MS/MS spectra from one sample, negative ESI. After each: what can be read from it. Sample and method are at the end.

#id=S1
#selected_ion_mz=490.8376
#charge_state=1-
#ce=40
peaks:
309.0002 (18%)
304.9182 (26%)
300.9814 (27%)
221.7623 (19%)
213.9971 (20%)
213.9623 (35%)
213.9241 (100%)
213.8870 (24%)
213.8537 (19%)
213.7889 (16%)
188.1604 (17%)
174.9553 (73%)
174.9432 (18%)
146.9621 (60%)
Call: Likely inorganic or metal-containing ion. Estimated probability 0.65. Observed at 12.0 min.

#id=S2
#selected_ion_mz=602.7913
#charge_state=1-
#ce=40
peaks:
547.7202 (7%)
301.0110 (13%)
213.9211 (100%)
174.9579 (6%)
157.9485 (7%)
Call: Likely inorganic or metal-containing ion. Estimated probability 0.65. Observed at 12.0 min.

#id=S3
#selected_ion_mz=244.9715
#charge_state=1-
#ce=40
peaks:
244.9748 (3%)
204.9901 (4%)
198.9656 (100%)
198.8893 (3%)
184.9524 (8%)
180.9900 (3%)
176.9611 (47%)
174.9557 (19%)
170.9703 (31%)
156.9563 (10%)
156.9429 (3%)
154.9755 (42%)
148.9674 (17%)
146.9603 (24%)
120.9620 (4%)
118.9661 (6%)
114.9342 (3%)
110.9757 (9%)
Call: Likely inorganic or metal-containing ion. Estimated probability 0.80. The spectrum may be mixed. Observed at 12.0 min.

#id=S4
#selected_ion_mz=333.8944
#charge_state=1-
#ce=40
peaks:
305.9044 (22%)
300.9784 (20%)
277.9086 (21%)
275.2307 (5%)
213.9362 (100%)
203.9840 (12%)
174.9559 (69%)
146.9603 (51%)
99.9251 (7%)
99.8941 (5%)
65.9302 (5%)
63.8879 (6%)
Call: Likely inorganic or metal-containing ion. Estimated probability 0.80. Observed at 12.0 min.

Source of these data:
Source: Triticum aestivum
Instrument: Thermo Q Exactive HF-X Orbitrap
Sample metadata: strain: Zhoumai 22; material: grain; extract: 80% methanol; method: negative polarity, C18; chromatography: Reversed phase; Thermo Hypersil GOLD C18 (100 x 2.1mm, 1.9um); cultivar: ZM22
Title: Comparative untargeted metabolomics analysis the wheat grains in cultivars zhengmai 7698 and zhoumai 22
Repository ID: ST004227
